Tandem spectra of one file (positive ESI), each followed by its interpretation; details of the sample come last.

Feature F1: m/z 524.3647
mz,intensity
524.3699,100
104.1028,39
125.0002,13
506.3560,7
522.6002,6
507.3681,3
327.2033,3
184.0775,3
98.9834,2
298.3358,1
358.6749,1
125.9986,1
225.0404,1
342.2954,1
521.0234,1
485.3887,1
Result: Ion formula C26H55NO7P+; adduct and structure open. It comes off at 11.3 min.

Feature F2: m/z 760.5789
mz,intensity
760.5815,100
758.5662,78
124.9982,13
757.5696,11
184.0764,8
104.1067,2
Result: Ion formula C42H83NO8P+; adduct and structure open. It comes off at 11.2 min.

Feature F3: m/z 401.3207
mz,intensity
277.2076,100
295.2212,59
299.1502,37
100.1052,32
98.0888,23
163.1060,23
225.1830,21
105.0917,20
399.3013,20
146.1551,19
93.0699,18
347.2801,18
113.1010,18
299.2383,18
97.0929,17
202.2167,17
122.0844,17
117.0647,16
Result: Low-mass fragments fit 163.1060 C6H15N2O3+, 117.0647 C4H9N2O2+, 105.0917 C5H13O2+, 93.0699 C7H9+. No formula scored well. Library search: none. It comes off at 11.7 min.

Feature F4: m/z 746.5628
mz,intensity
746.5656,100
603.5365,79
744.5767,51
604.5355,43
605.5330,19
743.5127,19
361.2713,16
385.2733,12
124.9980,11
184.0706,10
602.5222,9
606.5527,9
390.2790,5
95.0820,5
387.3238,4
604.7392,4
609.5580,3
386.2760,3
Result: Tentative composition C41H81NO8P+. It comes off at 11.6 min.

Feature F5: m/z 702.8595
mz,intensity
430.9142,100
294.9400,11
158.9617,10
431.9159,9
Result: Likely salt cluster ion: C10H10O20Na11+. (p = 0.60). It comes off at 13.0 min.

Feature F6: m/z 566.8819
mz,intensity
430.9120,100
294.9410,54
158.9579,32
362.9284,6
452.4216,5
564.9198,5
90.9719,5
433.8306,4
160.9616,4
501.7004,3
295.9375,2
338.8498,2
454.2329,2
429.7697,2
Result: Likely inorganic or metal-containing ion. This scan alone may not settle the call. (p = 0.76). It comes off at 12.8 min.

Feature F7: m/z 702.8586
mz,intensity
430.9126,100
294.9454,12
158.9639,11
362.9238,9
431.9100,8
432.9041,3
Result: Likely salt cluster ion: C10H10O20Na11+. (p = 0.60). It comes off at 12.9 min.

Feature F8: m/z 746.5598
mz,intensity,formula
746.5624,100,C41H81NO8P+ precursor
603.5341,64,C39H71O4+ loss of C2H10NO4P
744.5618,41,
604.5375,33,C35H75NO4P+ loss of C6H6O4
124.9965,11,
95.0824,10,
606.5505,8,
386.2729,7,
385.2708,6,
306.2663,6,
605.5137,5,C38H69O5+ loss of C3H12NO3P
728.5436,5,
390.2690,5,
609.5173,5,C34H74O6P+ loss of C7H7NO2
547.3149,5,
602.5178,5,
184.0762,4,C12H10NO+
743.5665,4,
Result: Tentative composition C41H81NO8P+. Likely class: Glycerophospholipids. (p = 0.75). It comes off at 11.8 min.

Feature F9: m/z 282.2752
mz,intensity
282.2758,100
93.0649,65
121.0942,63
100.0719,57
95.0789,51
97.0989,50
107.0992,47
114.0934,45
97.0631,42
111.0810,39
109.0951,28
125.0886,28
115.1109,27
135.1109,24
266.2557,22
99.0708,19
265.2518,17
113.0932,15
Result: Tentative composition C18H36NO+. Much of the strong signal is not assigned to this ion. It comes off at 11.1 min.

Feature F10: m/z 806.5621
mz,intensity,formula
806.5663,100,C46H81NO8P+ precursor
124.9966,43,
184.0741,40,C12H10NO+
749.5002,16,C42H72NO8P+•
146.9816,12,
625.5088,9,
104.1022,9,
750.5215,7,
465.2388,6,C25H38O6P+
603.5247,5,
95.0788,5,
98.9817,5,
626.5085,5,
107.0854,4,C8H11+
804.7637,3,
747.5119,3,
624.4887,3,
748.4963,3,
Result: Tentative composition C46H81NO8P+. Likely class: Glycerophospholipids. (p = 0.82). It comes off at 11.5 min.

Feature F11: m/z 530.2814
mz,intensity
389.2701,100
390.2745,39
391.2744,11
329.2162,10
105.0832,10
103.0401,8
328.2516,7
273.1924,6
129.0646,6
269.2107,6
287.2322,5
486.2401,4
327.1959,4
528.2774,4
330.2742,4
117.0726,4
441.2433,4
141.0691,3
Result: Tentative composition C26H45NO8P+. It comes off at 11.4 min.

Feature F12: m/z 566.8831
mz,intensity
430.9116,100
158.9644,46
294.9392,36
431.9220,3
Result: Likely inorganic or metal-containing ion. (p = 0.80). It comes off at 13.0 min.

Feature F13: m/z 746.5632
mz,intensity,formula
746.5700,100,C41H81NO8P+ precursor
603.5279,84,
744.5739,55,
604.5385,45,C35H75NO4P+ loss of C6H6O4
385.2730,27,C25H37O3+
605.5403,26,
361.2754,22,C26H35N+•
602.5178,17,
184.0719,17,C5H15NO4P+
606.5479,14,
609.5230,12,
390.2773,11,
109.0969,11,
386.2788,10,
743.4679,8,
125.0079,8,
607.5310,8,C38H71O5+ loss of C3H10NO3P
743.6152,6,
Result: Tentative composition C41H81NO8P+. Likely class: Glycerophospholipids. (p = 0.89). It comes off at 11.3 min.

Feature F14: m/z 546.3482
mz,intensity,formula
546.3489,100,C26H54NNaO7P+ precursor
487.2776,77,C23H45NaO7P+ loss of C3H9N
104.1041,28,
488.2802,21,
105.0988,4,
487.4705,4,
342.3402,3,
320.0402,3,
403.2371,3,
544.4555,3,
424.2519,2,
544.3312,2,
341.2997,2,
397.2954,2,
426.4148,2,
103.9164,2,
487.1139,2,
124.9906,2,
Result: Likely the lipid LPC 18:0 (C26H54NO7P, [M+Na]+). This scan alone may not settle the call. (p = 0.81). It comes off at 11.1 min.

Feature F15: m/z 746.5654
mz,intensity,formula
603.5350,100,C39H71O4+ loss of C2H10NO4P
744.5740,84,
605.5361,48,
604.5335,44,
361.2701,21,C23H37O3+
602.5049,20,
364.2465,20,C21H34NO4+
184.0742,19,C12H10NO+
125.0007,17,
385.2716,15,
609.5192,13,C34H74O6P+ loss of C7H7NO2
606.5632,11,
743.5546,11,
390.2732,10,C20H41NO4P+
386.2702,10,
306.2767,9,C20H36NO+
607.5311,9,C38H71O5+ loss of C3H10NO3P
109.0989,9,
Result: Tentative composition C41H81NO8P+. Likely class: Glycerophospholipids. (p = 0.58). It comes off at 11.5 min.

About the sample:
Sample origin: Homo sapiens
Instrument: micrOTOF-Q II
Study design: Metabolomics and lipidomics of cells infected with SARS-CoV-2 to find biomarkers of the inflammatory condition.
Method: HPLC-MS, micrOTOF-Q II
Dataset: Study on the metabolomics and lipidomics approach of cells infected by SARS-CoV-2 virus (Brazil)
